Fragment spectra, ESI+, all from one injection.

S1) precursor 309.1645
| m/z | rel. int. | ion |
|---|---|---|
| 84.0803 | 100 | C5H10N+ |
| 225.1222 | 58 | C11H17N2O3+ loss of CH8O4 |
| 309.1670 | 70 | C12H25N2O7+ precursor |
Best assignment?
The ion is C12H25N2O7+. This scan alone may not settle the call. Confidence 0.98. Observed at 15.6 min. CE 20.
Candidates for C12H24N2O7 [M+H]+, with the chance of each: fructosyl-lysine, NC(CCCCNCC(=O)C(O)C(O)C(O)CO)C(=O)O (27%); something else (73%)

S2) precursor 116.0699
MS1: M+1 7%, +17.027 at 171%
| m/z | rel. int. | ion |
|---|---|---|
| 70.0650 | 100 | C4H8N+ loss of CH2O2 |
| 71.0688 | 6 |  |
| 116.0704 | 10 | C5H10NO2+ precursor |
Best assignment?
[M+H]+ of C5H9NO2; best candidate, uncertain: Proline, O=C(O)C1CCCN1. Likely class: Carboxylic acids and derivatives. Confidence 0.62. Observed at 16.5 min. CE 20.
Candidates for C5H9NO2 [M+H]+, with the chance of each: Proline, O=C(O)C1CCCN1 (62%); something else (38%)

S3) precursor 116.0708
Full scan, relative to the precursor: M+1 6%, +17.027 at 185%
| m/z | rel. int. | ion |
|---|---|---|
| 70.0650 | 100 | C4H8N+ loss of CH2O2 |
| 71.0681 | 5 |  |
| 116.0709 | 7 | C5H10NO2+ precursor |
Annotation?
[M+H]+ of C5H9NO2; best candidate, uncertain: Proline, O=C(O)C1CCCN1. Confidence 0.62. Observed at 16.6 min. CE 20.
Candidates for C5H9NO2 [M+H]+, with the chance of each: Proline, O=C(O)C1CCCN1 (62%); something else (38%)

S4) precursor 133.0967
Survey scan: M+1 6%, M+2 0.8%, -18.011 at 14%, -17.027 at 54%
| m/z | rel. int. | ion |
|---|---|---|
| 70.0651 | 100 | C4H8N+ pyrrolinium (proline/pyrrolidine immonium) |
| 71.0684 | 5 |  |
| 116.0703 | 18 | C5H10NO2+ loss of NH3 |
Which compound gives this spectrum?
[M+NH4]+ of C5H9NO2, probably Proline, O=C(O)C1CCCN1. This ion alone may not settle the call. Confidence 0.76. Observed at 16.6 min. CE 20.

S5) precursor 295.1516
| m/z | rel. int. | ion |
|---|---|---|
| 116.0704 | 100 | C5H10NO2+ |
| 147.1102 | 60 |  |
| 295.1498 | 58 | C11H23N2O7+ precursor |
Identity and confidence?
C11H23N2O7+; most likely C11H22N2O7 as [M+H]+. No structure assigned. This scan alone may not settle the call. Confidence 0.87. Observed at 15.9 min. CE 20.

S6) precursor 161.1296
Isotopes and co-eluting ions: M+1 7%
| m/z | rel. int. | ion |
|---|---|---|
| 84.0807 | 100 | C5H10N+ loss of C2H7NO2 |
| 98.0960 | 11 | C6H12N+ loss of CH5NO2 |
| 130.0854 | 28 | C6H12NO2+ loss of CH5N |
Which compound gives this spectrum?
The ion is C7H17N2O2+. Confidence 1.00. Observed at 15.5 min. CE 20.

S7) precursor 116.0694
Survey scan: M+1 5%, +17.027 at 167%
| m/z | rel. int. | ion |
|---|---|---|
| 70.0653 | 100 | C4H8N+ loss of CH2O2 |
| 71.0692 | 5 |  |
| 116.0706 | 8 | C5H10NO2+ precursor |
Best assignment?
[M+H]+ of C5H9NO2; best candidate, uncertain: Proline, O=C(O)C1CCCN1. Confidence 0.62. Observed at 16.5 min. CE 20.
Candidates for C5H9NO2 [M+H]+, with the chance of each: Proline, O=C(O)C1CCCN1 (62%); something else (38%)

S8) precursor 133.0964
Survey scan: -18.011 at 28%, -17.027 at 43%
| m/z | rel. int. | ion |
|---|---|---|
| 70.0650 | 100 | C4H8N+ loss of CH5NO2 |
| 85.0840 | 82 |  |
Annotation?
The ion is C5H13N2O2+. This scan alone may not settle the call. Confidence 0.96. Observed at 16.3 min. CE 20.
Candidates, with the chance of each: Proline, O=C(O)C1CCCN1 as [M+NH4]+ (7%); Ornithine, NCCCC(N)C(=O)O as [M+H]+ (6%); something else (87%)

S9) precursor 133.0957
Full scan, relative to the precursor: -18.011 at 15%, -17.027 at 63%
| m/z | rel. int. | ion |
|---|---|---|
| 70.0653 | 100 | C4H8N+ loss of CH5NO2 |
| 116.0701 | 17 | C5H10NO2+ loss of NH3 |
Best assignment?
[M+H]+ of C5H12N2O2; best candidate, uncertain: Ornithine, NCCCC(N)C(=O)O. Confidence 0.67. Observed at 16.4 min. CE 20.
Candidates for C5H12N2O2 [M+H]+, with the chance of each: Ornithine, NCCCC(N)C(=O)O (67%); something else (33%)

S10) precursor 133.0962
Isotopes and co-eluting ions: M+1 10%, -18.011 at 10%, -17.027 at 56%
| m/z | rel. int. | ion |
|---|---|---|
| 70.0649 | 100 | C4H8N+ loss of CH5NO2 |
| 85.0846 | 5 |  |
| 116.0696 | 17 | C5H10NO2+ loss of NH3 |
Which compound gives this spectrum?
[M+H]+ of C5H12N2O2; best candidate, uncertain: Ornithine, NCCCC(N)C(=O)O. Confidence 0.67. Observed at 16.4 min. CE 20.
Candidates for C5H12N2O2 [M+H]+, with the chance of each: Ornithine, NCCCC(N)C(=O)O (67%); something else (33%)

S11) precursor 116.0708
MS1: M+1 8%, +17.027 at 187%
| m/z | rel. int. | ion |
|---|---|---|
| 70.0651 | 100 | C4H8N+ loss of CH2O2 |
| 71.0684 | 5 |  |
| 116.0700 | 10 | C5H10NO2+ precursor |
Annotation?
[M+H]+ of C5H9NO2; best candidate, uncertain: Proline, O=C(O)C1CCCN1. Confidence 0.62. Observed at 16.5 min. CE 20.
Candidates for C5H9NO2 [M+H]+, with the chance of each: Proline, O=C(O)C1CCCN1 (62%); something else (38%)

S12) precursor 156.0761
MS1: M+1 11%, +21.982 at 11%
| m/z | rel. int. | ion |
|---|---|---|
| 83.0602 | 17 | C4H7N2+ loss of C2H3NO2 |
| 98.9761 | 15 |  |
| 110.0718 | 100 | C5H8N3+ loss of CH2O2 |
What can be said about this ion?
[M+H]+ of C6H9N3O2; best candidate, uncertain: histidine, NC(Cc1c[nH]cn1)C(=O)O. Likely class: Carboxylic acids and derivatives. Confidence 0.69. Observed at 15.6 min. CE 20.
Candidates for C6H9N3O2 [M+H]+, with the chance of each: histidine, NC(Cc1c[nH]cn1)C(=O)O (69%); something else (31%)

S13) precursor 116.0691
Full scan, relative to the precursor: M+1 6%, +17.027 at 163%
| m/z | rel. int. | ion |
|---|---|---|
| 70.0653 | 100 | C4H8N+ loss of CH2O2 |
| 71.0682 | 6 |  |
| 116.0701 | 8 | C5H10NO2+ precursor |
What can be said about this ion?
The ion is C5H10NO2+. May be an in-source fragment. Confidence 1.00. Observed at 16.7 min. CE 20.

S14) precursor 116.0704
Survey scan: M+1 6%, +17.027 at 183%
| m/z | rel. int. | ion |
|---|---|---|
| 70.0651 | 100 | C4H8N+ loss of CH2O2 |
| 71.0680 | 7 |  |
| 116.0705 | 10 | C5H10NO2+ precursor |
Which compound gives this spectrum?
[M+H]+ of C5H9NO2; best candidate, uncertain: Proline, O=C(O)C1CCCN1. Confidence 0.62. Observed at 16.6 min. CE 20.
Candidates for C5H9NO2 [M+H]+, with the chance of each: Proline, O=C(O)C1CCCN1 (62%); something else (38%)

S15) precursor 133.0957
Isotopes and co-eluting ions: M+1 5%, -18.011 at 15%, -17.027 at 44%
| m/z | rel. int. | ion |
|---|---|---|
| 70.0654 | 100 | C4H8N+ loss of CH5NO2 |
| 85.0835 | 6 |  |
| 116.0708 | 16 | C5H10NO2+ loss of NH3 |
Which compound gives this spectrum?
[M+H]+ of C5H12N2O2; best candidate, uncertain: Ornithine, NCCCC(N)C(=O)O. Confidence 0.67. Observed at 16.4 min. CE 20.
Candidates for C5H12N2O2 [M+H]+, with the chance of each: Ornithine, NCCCC(N)C(=O)O (67%); something else (33%)

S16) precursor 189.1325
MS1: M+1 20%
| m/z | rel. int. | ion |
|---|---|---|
| 84.0809 | 100 | C5H10N+ |
| 144.1113 | 48 | C6H14N3O+ loss of CH3NO |
| 189.1335 | 57 | C7H17N4O2+ precursor |
Best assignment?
The ion is C7H17N4O2+. Likely class: Carboxylic acids and derivatives. Confidence 0.95. Observed at 16.5 min. CE 20.

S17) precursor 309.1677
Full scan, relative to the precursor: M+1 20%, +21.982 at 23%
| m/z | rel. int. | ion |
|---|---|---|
| 81.0336 | 15 | C5H5O+ |
| 84.0808 | 100 | C5H10N+ |
| 128.0700 | 45 | C6H10NO2+ |
| 130.0856 | 43 | C6H12NO2+ |
| 225.1210 | 44 |  |
| 273.1445 | 40 | C12H21N2O5+ loss of 2 H2O |
| 291.1561 | 22 | C12H23N2O6+ loss of H2O |
| 309.1645 | 76 | C12H25N2O7+ precursor |
Which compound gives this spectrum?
[M+H]+ of C12H24N2O7; best candidate, uncertain: fructosyl-lysine, NC(CCCCNCC(=O)C(O)C(O)C(O)CO)C(=O)O. Confidence 0.56. Observed at 15.8 min. CE 20.
Candidates for C12H24N2O7 [M+H]+, with the chance of each: fructosyl-lysine, NC(CCCCNCC(=O)C(O)C(O)C(O)CO)C(=O)O (56%); NC(CCCCNC(C=O)C(O)C(O)C(O)CO)C(=O)O (4%); something else (40%)

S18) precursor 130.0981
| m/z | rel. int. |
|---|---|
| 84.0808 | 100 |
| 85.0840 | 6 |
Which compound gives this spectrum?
Ion formula probably C5H12N3O+. This scan alone may not settle the call. Observed at 16.3 min. CE 20.

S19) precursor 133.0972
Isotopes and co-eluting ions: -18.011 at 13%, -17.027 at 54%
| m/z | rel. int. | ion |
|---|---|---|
| 70.0652 | 100 | C4H8N+ loss of CH5NO2 |
| 85.0837 | 18 |  |
| 116.0706 | 23 | C5H10NO2+ loss of NH3 |
Annotation?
[M+H]+ of C5H12N2O2; best candidate, uncertain: Ornithine, NCCCC(N)C(=O)O. Likely class: Carboxylic acids and derivatives. Confidence 0.66. Observed at 16.3 min. CE 20.
Candidates for C5H12N2O2 [M+H]+, with the chance of each: Ornithine, NCCCC(N)C(=O)O (66%); something else (34%)

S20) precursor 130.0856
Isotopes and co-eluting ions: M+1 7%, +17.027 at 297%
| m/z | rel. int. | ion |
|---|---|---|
| 84.0808 | 100 | C5H10N+ loss of CH2O2 |
| 85.0845 | 5 |  |
| 130.0856 | 21 | C6H12NO2+ precursor |
What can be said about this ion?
C6H12NO2+; most likely C6H11NO2 as [M+H]+. No structure assigned. Confidence 0.99. Observed at 16.0 min. CE 20.
Candidates for C6H11NO2 [M+H]+, with the chance of each: Pipecolic acid, O=C(O)C1CCCCN1 (17%); N-Methyl-L-proline, CN1CCCC1C(=O)O (5%); cycloleucine, NC1(C(=O)O)CCCC1 (5%); something else (73%)

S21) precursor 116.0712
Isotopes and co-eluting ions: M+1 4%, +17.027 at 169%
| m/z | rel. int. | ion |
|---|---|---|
| 70.0653 | 100 | C4H8N+ loss of CH2O2 |
| 71.0681 | 5 |  |
| 116.0701 | 10 | C5H10NO2+ precursor |
Annotation?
The ion is C5H10NO2+. May be an in-source fragment. Confidence 1.00. Observed at 16.7 min. CE 20.

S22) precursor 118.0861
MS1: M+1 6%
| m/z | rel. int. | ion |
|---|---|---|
| 70.0651 | 100 | C4H8N+ loss of CH4O2 |
| 71.0673 | 17 |  |
| 118.0861 | 59 | C5H12NO2+ precursor |
Which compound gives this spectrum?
The ion is C5H12NO2+. This scan alone may not settle the call. Confidence 0.94. Observed at 16.8 min. CE 20.

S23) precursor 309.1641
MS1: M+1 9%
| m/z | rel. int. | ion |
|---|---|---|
| 84.0811 | 88 | C5H10N+ |
| 128.0696 | 87 | C6H10NO2+ |
| 130.0857 | 81 | C6H12NO2+ |
| 147.1115 | 20 | C6H15N2O2+ |
| 225.1235 | 49 | C11H17N2O3+ loss of CH8O4 |
| 273.1461 | 68 | C12H21N2O5+ loss of 2 H2O |
| 291.1559 | 37 | C12H23N2O6+ loss of H2O |
| 309.1654 | 100 | C12H25N2O7+ precursor |
What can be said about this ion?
The ion is C12H25N2O7+. This scan alone may not settle the call. Confidence 0.98. Observed at 15.8 min. CE 20.
Candidates for C12H24N2O7 [M+H]+, with the chance of each: fructosyl-lysine, NC(CCCCNCC(=O)C(O)C(O)C(O)CO)C(=O)O (27%); something else (73%)

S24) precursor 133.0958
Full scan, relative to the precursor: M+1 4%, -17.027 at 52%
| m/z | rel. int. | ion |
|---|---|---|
| 70.0653 | 100 | C4H8N+ loss of CH5NO2 |
| 71.0692 | 6 |  |
| 116.0699 | 17 | C5H10NO2+ loss of NH3 |
Best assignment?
[M+H]+ of C5H12N2O2; best candidate, uncertain: Ornithine, NCCCC(N)C(=O)O. Likely class: Carboxylic acids and derivatives. This scan alone may not settle the call. Confidence 0.62. Observed at 16.4 min. CE 20.
Candidates for C5H12N2O2 [M+H]+, with the chance of each: Ornithine, NCCCC(N)C(=O)O (62%); something else (38%)

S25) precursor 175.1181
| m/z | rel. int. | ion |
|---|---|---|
| 70.0654 | 100 | C4H8N+ |
| 116.0711 | 42 | C5H10NO2+ loss of CH5N3 |
| 175.1158 | 26 |  |
Annotation?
[M+H]+ of C6H14N4O2, probably Arginine, NC(N)=NCCCC(N)C(=O)O. Likely class: Carboxylic acids and derivatives. Confidence 0.78. Observed at 16.7 min. CE 20.
Candidates for C6H14N4O2 [M+H]+, with the chance of each: Arginine, NC(N)=NCCCC(N)C(=O)O (78%); something else (22%)

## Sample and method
Source: Homo sapiens
Instrument: Bruker Impact II QqTOF
Preparation in this study: Serum extracted with methanol and methyl tert-butyl ether, polar phase reconstituted in acetonitrile/water; HILIC (SeQuant ZIC-pHILIC) LC-MS/MS on Bruker Impact II QqTOF, data-dependent acquisition, positive mode.
Study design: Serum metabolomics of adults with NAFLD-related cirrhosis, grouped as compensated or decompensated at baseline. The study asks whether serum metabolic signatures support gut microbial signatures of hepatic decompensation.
Run details: material: serum; clinical group: compensated NAFLD-related cirrhosis; method: HILIC; SeQuant ZIC-pHILIC Column; Bruker Impact II QqTOF
Data set: Cirrhosis-related metabolomics study
Repository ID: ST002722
